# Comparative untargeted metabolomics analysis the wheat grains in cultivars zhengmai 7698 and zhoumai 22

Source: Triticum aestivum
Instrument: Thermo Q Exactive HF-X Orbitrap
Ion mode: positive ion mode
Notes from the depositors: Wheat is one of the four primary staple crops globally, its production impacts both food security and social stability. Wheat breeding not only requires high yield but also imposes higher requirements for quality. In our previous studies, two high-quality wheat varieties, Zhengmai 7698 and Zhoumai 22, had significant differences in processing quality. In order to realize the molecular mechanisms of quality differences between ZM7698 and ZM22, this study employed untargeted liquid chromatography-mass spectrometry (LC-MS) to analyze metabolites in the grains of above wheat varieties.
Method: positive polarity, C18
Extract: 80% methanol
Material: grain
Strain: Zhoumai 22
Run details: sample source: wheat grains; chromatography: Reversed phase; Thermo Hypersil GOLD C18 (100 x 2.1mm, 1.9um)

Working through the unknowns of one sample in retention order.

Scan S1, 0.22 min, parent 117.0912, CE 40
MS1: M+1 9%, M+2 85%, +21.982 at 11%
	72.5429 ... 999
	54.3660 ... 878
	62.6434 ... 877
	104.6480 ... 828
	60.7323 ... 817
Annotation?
Best ion formula, uncertain: C6H13O2+. This scan alone may not settle the call. Some main peaks are unassigned, so the spectrum may be mixed.

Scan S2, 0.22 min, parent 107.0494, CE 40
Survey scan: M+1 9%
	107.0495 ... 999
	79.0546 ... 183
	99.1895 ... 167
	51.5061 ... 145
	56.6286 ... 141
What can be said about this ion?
Composition C7H7O+; not identified further. This scan alone may not settle the call.

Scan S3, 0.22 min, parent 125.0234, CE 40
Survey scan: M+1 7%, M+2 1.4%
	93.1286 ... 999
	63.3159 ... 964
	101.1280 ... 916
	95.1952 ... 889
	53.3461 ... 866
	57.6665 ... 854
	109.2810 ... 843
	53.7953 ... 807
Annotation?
Best ion formula, uncertain: C6H5O3+. May be an in-source fragment. Some main peaks are unassigned, so the spectrum may be mixed.

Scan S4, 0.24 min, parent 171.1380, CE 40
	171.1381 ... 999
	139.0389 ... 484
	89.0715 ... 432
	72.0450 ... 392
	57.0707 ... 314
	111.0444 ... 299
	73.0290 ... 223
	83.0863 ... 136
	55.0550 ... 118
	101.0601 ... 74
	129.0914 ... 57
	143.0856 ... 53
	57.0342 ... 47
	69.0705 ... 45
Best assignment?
Likely formula C10H18O2 ([M+H]+, ion C10H19O2+). The spectrum may be mixed.

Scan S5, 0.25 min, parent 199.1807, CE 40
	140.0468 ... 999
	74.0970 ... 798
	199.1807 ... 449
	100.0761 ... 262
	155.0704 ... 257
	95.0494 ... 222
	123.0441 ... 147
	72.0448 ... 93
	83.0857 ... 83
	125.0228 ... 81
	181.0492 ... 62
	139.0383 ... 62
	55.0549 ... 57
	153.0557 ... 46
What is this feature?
Likely formula C11H22N2O ([M+H]+, ion C11H23N2O+). The spectrum may be mixed.

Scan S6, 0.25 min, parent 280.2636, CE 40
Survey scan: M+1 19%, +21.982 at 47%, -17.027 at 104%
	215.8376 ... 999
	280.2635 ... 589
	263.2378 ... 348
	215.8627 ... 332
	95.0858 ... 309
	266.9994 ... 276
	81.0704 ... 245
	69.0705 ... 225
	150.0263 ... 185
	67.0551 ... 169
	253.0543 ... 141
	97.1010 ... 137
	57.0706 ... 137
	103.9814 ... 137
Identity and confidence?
Composition C18H34NO+; not identified further. Some main peaks are unassigned, so the spectrum may be mixed.

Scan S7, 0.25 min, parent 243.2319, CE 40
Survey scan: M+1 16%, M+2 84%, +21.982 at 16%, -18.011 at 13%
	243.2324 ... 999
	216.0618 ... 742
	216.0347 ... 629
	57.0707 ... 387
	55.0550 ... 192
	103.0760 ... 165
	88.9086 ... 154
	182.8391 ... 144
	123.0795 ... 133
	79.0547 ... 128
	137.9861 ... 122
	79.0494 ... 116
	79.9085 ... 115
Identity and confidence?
Best ion formula, uncertain: C15H31O2+. Some main peaks are unassigned, so the spectrum may be mixed.

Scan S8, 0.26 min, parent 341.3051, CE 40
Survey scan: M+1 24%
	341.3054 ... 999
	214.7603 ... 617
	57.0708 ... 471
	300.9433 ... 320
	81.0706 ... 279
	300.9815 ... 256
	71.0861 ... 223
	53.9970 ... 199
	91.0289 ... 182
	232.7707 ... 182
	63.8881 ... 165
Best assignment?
Best ion formula, uncertain: C21H41O3+.

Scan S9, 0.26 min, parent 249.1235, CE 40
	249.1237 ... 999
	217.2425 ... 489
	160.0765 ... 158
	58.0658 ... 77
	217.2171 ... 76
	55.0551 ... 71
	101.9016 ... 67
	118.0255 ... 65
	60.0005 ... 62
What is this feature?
Composition C13H17N2O3+; not identified further. This scan alone may not settle the call. The spectrum may be mixed.

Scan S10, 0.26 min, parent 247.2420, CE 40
	247.2424 ... 999 <C18H31+ precursor>
	100.0761 ... 614
	93.0703 ... 369 <C7H9+>
	81.0708 ... 286 <C6H9+>
	135.1169 ... 266 <C10H15+>
	132.0572 ... 246
	121.1015 ... 219 <C9H13+>
	85.8661 ... 213
What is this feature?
Best ion formula, uncertain: C18H31+. The spectrum may be mixed.

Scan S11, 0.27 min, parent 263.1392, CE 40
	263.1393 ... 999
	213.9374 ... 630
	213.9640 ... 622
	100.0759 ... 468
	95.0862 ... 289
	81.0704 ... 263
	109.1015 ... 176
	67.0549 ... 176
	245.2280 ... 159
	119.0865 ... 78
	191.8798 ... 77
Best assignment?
Best ion formula, uncertain: C14H19N2O3+. This scan alone may not settle the call. The spectrum may be mixed.

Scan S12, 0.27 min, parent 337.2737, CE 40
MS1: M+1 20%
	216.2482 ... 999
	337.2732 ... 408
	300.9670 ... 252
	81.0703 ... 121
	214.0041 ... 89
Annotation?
Best ion formula, uncertain: C21H37O3+. Some main peaks are unassigned, so the spectrum may be mixed.

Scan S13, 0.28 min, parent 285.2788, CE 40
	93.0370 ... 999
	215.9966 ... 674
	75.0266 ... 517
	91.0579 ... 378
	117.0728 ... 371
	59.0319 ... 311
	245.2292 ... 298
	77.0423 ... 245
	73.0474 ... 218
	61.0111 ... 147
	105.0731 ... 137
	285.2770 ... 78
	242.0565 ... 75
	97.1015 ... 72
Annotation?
Small ions: 97.1015 C7H13+. Formula: undetermined. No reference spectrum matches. The spectrum may be mixed.

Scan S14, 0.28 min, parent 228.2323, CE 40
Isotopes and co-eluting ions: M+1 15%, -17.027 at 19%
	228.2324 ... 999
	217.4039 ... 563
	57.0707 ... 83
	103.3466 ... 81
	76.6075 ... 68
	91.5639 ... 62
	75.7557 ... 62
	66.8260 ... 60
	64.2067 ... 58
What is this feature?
Best ion formula, uncertain: C14H30NO+. This scan alone may not settle the call.

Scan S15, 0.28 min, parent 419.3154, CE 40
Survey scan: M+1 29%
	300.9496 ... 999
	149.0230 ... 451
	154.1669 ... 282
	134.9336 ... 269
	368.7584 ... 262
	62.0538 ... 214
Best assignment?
Best ion formula, uncertain: C26H43O4+. Some main peaks are unassigned, so the spectrum may be mixed.

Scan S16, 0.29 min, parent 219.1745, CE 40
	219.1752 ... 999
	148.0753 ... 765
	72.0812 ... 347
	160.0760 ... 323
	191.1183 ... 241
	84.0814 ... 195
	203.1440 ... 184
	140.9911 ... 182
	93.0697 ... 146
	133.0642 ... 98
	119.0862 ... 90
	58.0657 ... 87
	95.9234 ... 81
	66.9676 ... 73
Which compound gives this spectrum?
Small ions: 119.0862 C9H11+, 93.0697 C7H9+. Formula: undetermined. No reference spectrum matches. The spectrum may be mixed.

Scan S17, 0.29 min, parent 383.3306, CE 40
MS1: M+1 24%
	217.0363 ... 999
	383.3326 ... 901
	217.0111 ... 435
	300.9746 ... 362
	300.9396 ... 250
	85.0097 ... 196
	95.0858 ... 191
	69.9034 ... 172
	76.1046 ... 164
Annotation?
Best ion formula, uncertain: C27H43O+. This scan alone may not settle the call. Some main peaks are unassigned, so the spectrum may be mixed.

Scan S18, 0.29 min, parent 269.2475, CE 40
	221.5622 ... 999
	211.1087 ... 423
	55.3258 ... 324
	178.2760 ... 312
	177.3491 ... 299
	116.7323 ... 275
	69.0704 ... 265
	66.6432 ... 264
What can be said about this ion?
Composition C17H33O2+; not identified further. This scan alone may not settle the call. Some main peaks are unassigned, so the spectrum may be mixed. The spectrum may be mixed.

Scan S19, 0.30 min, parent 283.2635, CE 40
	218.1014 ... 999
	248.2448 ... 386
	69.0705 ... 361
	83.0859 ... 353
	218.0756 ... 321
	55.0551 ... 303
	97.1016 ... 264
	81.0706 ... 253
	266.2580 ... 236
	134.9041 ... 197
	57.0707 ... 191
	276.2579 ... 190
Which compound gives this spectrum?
Best ion formula, uncertain: C18H35O2+. The spectrum may be mixed.

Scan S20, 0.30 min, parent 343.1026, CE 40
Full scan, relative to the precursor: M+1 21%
	181.0498 ... 999 <C9H9O4+>
	300.9489 ... 269
	68.0578 ... 140
	213.1797 ... 136
	97.0668 ... 132
Annotation?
Best ion formula, uncertain: C15H19O9+. This scan alone may not settle the call.

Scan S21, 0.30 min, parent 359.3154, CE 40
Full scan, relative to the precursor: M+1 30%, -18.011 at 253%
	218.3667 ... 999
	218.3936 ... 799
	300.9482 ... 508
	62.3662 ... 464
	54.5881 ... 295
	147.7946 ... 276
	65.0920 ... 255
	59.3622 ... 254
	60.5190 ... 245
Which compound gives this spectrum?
Best ion formula, uncertain: C21H43O4+. Another ion of the same compound would help confirm this. Some main peaks are unassigned, so the spectrum may be mixed.

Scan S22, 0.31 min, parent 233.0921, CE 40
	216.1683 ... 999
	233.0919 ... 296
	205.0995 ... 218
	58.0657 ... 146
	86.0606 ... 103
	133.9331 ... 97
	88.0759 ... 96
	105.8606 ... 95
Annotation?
Composition C12H13N2O3+; not identified further. This scan alone may not settle the call. The spectrum may be mixed.

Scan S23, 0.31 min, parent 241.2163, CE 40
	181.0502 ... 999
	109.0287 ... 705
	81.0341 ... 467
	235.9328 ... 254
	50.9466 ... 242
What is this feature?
Best ion formula, uncertain: C15H29O2+. The spectrum may be mixed.

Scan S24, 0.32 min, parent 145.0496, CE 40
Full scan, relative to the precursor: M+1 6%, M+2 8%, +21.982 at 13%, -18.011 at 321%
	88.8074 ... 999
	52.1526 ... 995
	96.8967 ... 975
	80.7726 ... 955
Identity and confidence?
Composition C6H9O4+; not identified further. This scan alone may not settle the call. Some main peaks are unassigned, so the spectrum may be mixed.

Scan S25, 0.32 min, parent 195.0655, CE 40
	167.0864 ... 999
	81.0342 ... 640 <C5H5O+>
	195.0643 ... 554 <C10H11O4+ precursor>
	81.0707 ... 501 <C6H9+>
	165.0705 ... 462
	177.1656 ... 451
	107.0496 ... 451 <C7H7O+>
	167.0714 ... 436 <C9H11O3+>
	79.0553 ... 431 <C6H7+>
	95.0863 ... 392 <C7H11+>
	153.0545 ... 385 <C8H9O3+>
	149.0592 ... 342 <C9H9O2+>
	109.0287 ... 313 <C6H5O2+>
	180.0941 ... 308
Best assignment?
Best ion formula, uncertain: C10H11O4+. The spectrum may be mixed.
Candidates for C10H10O4 [M+H]+, with the chance of each: 3-hydroxy-3,4-dihydro-2H-1,5-benzodioxepine-7-carbaldehyde, O=Cc1ccc2c(c1)OCC(O)CO2: 0.08; CC1=CC2OC1C1(C)C(=O)OC(=O)C21: 0.08; 2,6,8-trioxatetracyclo[8.2.1.04,12.07,11]tridec-4-en-3-one, O=C1OC2CC3COC4OC=C1C2C34 (in silico): 0.03; other: 0.81

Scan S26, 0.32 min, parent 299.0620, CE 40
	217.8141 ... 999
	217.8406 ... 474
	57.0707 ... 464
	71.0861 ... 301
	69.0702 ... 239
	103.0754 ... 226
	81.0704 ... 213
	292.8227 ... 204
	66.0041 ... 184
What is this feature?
Small ions: 103.0754 C5H11O2+, 81.0704 C6H9+, 71.0861 C5H11+, 69.0702 C5H9+, 57.0707 C4H9+. Formula: undetermined. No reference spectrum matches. The spectrum may be mixed.

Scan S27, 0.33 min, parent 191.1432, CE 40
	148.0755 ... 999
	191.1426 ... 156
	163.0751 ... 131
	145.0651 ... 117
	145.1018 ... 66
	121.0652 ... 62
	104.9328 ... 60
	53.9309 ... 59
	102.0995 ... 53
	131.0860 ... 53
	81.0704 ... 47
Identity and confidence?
Best ion formula, uncertain: C13H19O+. Another ion of the same compound would help confirm this. The spectrum may be mixed.

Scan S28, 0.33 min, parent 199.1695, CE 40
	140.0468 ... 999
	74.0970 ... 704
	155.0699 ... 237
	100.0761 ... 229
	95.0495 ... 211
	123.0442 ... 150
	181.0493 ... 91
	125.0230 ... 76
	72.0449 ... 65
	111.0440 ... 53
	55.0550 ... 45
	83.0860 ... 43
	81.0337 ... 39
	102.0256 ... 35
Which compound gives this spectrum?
Best ion formula, uncertain: C12H23O2+. This spectrum alone may not be enough to confirm it. Some main peaks are unassigned, so the spectrum may be mixed. The spectrum may be mixed.

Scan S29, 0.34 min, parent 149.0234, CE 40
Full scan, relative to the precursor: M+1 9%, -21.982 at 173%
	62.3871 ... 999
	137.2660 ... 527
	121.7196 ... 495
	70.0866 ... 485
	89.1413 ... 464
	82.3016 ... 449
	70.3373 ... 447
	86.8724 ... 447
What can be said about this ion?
Composition C8H5O3+; not identified further. May be an in-source fragment. Some main peaks are unassigned, so the spectrum may be mixed.
